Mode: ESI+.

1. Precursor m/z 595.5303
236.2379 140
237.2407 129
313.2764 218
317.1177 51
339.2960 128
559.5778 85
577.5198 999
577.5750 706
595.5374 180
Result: Best ion formula, uncertain: C37H71O5+. This scan alone may not settle the call. Observed at 482 s.

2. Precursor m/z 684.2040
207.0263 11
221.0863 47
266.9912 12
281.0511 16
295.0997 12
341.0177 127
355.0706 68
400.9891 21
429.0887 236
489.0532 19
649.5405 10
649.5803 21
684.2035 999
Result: Reads as siloxane background ion. Observed at 483 s.

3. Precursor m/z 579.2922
301.1416 999 C16H22NaO4+
561.5762 52
579.2939 202 precursor
Result: Best ion formula, uncertain: C32H44NaO8+. Observed at 485 s.

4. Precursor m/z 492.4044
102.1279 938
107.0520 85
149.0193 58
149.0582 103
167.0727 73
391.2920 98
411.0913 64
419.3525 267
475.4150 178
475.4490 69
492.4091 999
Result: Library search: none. Candidate ion formulas, none certain: C30H54NO4+ (36% of fragment height). By mass alone: 102.1279 C6H16N+. Observed at 487 s.

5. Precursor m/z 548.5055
107.0498 135 C7H7O+
149.0591 331 C9H9O2+
163.1110 52 C11H15O+
167.0701 172 C9H11O3+
419.3521 832 C27H47O3+
475.4156 999 C31H55O3+
531.4796 134 C35H63O3+
548.5057 929 precursor
Result: [M+NH4]+ of C35H62O3; probably Irganox 1076, CCCCCCCCCCCCCCCCCCOC(=O)CCc1cc(C(C)(C)C)c(O)c(C(C)(C)C)c1 or a near isomer. Likely class: Fatty Acyls. Observed at 488 s.
Candidates for C35H62O3 [M+NH4]+, with the chance of each: 0.77 Irganox 1076, CCCCCCCCCCCCCCCCCCOC(=O)CCc1cc(C(C)(C)C)c(O)c(C(C)(C)C)c1; 0.03 octadecyl 3-(2,3-ditert-butyl-4-hydroxyphenyl)propanoate, CCCCCCCCCCCCCCCCCCOC(=O)CCc1ccc(O)c(C(C)(C)C)c1C(C)(C)C; 0.20 something else

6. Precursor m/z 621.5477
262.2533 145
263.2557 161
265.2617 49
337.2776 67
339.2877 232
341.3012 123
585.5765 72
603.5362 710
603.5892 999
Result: Best ion formula, uncertain: C39H73O5+. Observed at 488 s.

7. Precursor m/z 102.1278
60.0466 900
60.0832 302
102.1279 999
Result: Best ion formula, uncertain: C6H16N+. Observed at 489 s.

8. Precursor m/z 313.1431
91.0540 573 C7H7+
149.0231 999 C8H5O3+
205.0860 342 C12H13O3+
239.0643 69
Result: [M+H]+ of C19H20O4; probably Benzyl butyl phthalate, CCCCOC(=O)c1ccccc1C(=O)OCc1ccccc1 or a near isomer. Likely class: Benzene and substituted derivatives. Observed at 489 s.
Candidates for C19H20O4 [M+H]+, with the chance of each: 0.45 Benzyl butyl phthalate, CCCCOC(=O)c1ccccc1C(=O)OCc1ccccc1; 0.55 something else

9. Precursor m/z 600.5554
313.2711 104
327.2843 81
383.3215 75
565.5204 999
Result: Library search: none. Candidate ion formulas, none certain: C36H74NO5+ (46% of fragment height). Observed at 490 s.

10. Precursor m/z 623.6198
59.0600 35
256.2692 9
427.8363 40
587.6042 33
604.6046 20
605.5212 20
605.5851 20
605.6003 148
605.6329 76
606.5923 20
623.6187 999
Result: Reads as inorganic or metal-containing ion. Observed at 490 s.

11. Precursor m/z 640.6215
264.2680 23 C18H34N+
265.2505 47
282.2712 29
300.2945 30
340.2959 53
341.2862 42
586.5901 19 C40H76NO+
603.5517 47
604.5922 54
604.6136 26
605.5229 103
605.5482 158
622.6111 458 C40H80NO3+
622.6551 24
623.5795 55
640.6236 999 precursor
Result: A weak lead: Cer 40:0;O3, C40H81NO4, [M+H]+. This scan alone may not settle the call. Observed at 493 s.

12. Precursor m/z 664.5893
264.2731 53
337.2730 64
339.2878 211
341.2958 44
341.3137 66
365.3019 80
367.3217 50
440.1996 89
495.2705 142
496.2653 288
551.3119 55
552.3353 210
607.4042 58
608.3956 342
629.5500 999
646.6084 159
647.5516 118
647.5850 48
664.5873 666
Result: C41H78NO5+; most likely C41H74O5 as [M+NH4]+. No structure assigned. Observed at 493 s.

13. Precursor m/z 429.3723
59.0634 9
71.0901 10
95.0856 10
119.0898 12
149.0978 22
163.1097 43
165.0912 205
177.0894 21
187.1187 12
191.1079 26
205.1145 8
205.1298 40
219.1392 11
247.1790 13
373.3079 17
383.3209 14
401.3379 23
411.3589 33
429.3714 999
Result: The ion is C29H49O2+. Observed at 500 s.

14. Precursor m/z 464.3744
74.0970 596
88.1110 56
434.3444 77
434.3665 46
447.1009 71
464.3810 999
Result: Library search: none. Candidate ion formulas, none certain: C28H50NO4+ (38% of fragment height). By mass alone: 74.0970 C4H12N+. Observed at 508 s.

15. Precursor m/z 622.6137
236.2368 251 C16H30N+
264.2684 211 C18H34N+
586.5891 132 C40H76NO+
604.6028 999 C40H78NO2+
622.6149 295 precursor
Result: A weak lead: Cer 40:1;O2, C40H79NO3, [M+H]+. Observed at 508 s.

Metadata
Run type: pooled QC
Method: reversed-phase LC-MS positive mode QTOF
Project: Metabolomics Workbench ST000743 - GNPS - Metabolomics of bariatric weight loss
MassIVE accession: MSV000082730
